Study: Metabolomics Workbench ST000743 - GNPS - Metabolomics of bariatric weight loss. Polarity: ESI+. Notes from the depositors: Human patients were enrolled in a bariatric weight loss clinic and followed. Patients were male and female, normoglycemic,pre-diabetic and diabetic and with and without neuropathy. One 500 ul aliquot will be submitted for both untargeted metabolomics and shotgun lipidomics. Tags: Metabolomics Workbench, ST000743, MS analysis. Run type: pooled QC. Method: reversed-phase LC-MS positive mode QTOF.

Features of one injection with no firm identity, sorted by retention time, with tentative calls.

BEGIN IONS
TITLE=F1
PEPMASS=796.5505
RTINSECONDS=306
184.073 10 C5H15NO4P+
304.026 1
514.444 1
514.466 1
515.471 2
613.490 2
638.450 1
639.458 4 C33H68O9P+
676.550 1 C41H74NO6+
697.523 3
697.564 1
698.531 15
698.577 1
713.482 1
714.493 1
714.530 1
736.498 1
737.470 1
737.494 2 C41H72NO8P+•
738.504 1 C41H73NO8P+ (C3H6O lost)
738.544 1 C42H77NO7P+ (C2H2O2 lost)
761.539 1
778.557 1
793.979 1
796.544 100 C44H79NO9P+ (precursor)
END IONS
Best ion formula, uncertain: C44H79NO9P+. Confidence 0.73.

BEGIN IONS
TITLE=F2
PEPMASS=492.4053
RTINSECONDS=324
102.127 100
149.024 4 C8H5O3+
391.282 7 C24H39O4+
429.375 7 C29H49O2+ (CH5NO2 lost)
475.282 5
492.405 82 C30H54NO4+ (precursor)
END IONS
Best ion formula, uncertain: C30H54NO4+. This spectrum alone may not be enough to confirm it. Confidence 0.74.

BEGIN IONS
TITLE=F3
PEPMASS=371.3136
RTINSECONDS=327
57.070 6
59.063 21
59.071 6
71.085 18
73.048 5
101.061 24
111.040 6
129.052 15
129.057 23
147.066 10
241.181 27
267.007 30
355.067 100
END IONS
By mass alone: 71.085 C5H11+, 57.070 C4H9+.

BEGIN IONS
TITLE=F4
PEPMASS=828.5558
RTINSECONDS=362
184.073 1
623.504 1
645.489 13
769.480 15 C43H71NaO8P+ (C3H9N lost)
770.573 5
828.556 100 C46H80NNaO8P+ (precursor)
END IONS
Best ion formula, uncertain: C46H80NNaO8P+. Class: Glycerophospholipids. Confidence 0.53.

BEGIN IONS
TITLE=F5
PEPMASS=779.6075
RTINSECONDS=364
184.074 39 C5H15NO4P+
185.080 2
186.077 1
473.330 1
596.466 8 C34H65N2O4P+•
692.491 2
720.459 3
720.508 5
729.583 9
729.640 2
730.587 5
730.612 2
732.536 7
732.580 6
733.565 20 C43H78N2O5P+ (C2H6O lost)
734.567 17
735.585 13
745.478 1
751.560 5
751.590 9 C44H82NO6P+•
752.557 2
752.588 6 C43H81N2O6P+•
754.524 2
754.536 4
754.566 2
755.542 3
769.480 1
770.577 3
779.607 100 C45H84N2O6P+ (precursor)
END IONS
A weak lead: SM 40:5;O2, C45H83N2O6P, [M+H]+. Confidence 0.66.

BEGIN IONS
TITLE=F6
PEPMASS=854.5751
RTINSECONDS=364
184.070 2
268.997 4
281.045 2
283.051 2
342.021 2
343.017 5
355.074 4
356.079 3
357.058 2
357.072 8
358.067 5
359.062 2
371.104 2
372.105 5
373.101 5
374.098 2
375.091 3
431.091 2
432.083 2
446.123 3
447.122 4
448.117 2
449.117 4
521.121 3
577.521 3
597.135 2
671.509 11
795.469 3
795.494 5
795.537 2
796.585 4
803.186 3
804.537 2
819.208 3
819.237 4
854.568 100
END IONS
Best ion formula, uncertain: C50H81NO8P+. This spectrum alone may not be enough to confirm it.

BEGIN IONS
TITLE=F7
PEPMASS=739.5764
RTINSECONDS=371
556.508 13
598.497 1
680.502 24 C37H72NNaO6P+ (C3H9N lost)
739.573 100 C40H81N2NaO6P+ (precursor)
END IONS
Likely formula C40H81N2O6P ([M+Na]+, ion C40H81N2NaO6P+). Class: Sphingolipids. Confidence 0.88.

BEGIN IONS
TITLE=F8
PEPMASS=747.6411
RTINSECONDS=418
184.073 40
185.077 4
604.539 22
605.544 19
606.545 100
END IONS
Candidate ion formulas, none certain: C42H88N2O6P+ (score 0.13, explains 97%).

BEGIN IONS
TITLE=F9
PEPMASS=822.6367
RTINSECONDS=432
184.074 15 C5H15NO4P+
185.076 1
763.604 2 C46H84O6P+ (C2H5NO lost)
764.609 14 C46H85O6P+•
822.639 100 C48H89NO7P+ (precursor)
END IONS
Likely the lipid PC O-40:5 (C48H88NO7P, [M+H]+). Confidence 0.78.

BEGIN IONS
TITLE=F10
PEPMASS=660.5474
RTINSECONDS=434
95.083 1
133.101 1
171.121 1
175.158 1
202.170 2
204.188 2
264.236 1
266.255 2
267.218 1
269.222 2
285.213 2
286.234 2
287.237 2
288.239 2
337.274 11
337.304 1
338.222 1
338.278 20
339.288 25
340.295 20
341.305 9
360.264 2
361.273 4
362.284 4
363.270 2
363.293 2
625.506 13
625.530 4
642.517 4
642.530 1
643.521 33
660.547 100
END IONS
Best ion formula, uncertain: C41H72NO5+. Class: Glycerolipids. What was isolated is the M+2 isotope of that ion. Confidence 0.90.

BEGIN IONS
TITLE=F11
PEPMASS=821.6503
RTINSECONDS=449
184.074 1
638.588 10
762.580 20 C43H82NNaO6P+ (C3H9N lost)
763.610 4
821.653 100 C46H91N2NaO6P+ (precursor)
END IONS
Likely the lipid SM 41:2;O2 (C46H91N2O6P, [M+Na]+). Confidence 0.90.

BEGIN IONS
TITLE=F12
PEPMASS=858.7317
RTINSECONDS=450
184.074 13 C5H15NO4P+
799.530 7
799.658 8 C47H92O7P+ (C3H9N lost)
800.665 100
858.728 35 C50H101NO7P+ (precursor)
END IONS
Best ion formula, uncertain: C50H101NO7P+. Confidence 0.70.

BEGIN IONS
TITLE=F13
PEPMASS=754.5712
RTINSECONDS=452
294.317 1 C20H40N+
307.306 1
363.290 27 C23H39O3+
392.292 15 C20H43NO4P+
486.300 2 C25H45NO6P+
613.559 11 C41H73O3+
736.572 2
754.576 100 C43H81NO7P+ (precursor)
END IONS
A weak lead: PE O-38:4, C43H80NO7P, [M+H]+. Confidence 0.60.

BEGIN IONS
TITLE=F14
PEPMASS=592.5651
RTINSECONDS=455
262.252 33 C18H32N+
264.273 8
280.272 4
544.539 6
556.542 6 C38H70NO+ (2 H2O lost)
574.558 100 C38H72NO2+ (H2O lost)
592.567 37 C38H74NO3+ (precursor)
END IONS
A weak lead: Cer 38:2;O2, C38H73NO3, [M+H]+. Confidence 0.58.

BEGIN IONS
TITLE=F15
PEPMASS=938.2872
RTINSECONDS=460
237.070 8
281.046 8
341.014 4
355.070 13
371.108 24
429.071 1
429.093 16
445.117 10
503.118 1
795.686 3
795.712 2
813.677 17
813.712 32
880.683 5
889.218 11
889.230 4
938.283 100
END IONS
Reads as siloxane background ion. This scan alone may not settle the call. Confidence 0.93.

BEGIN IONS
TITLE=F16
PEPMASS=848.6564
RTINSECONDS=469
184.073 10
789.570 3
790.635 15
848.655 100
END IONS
Best ion formula, uncertain: C50H91NO7P+.
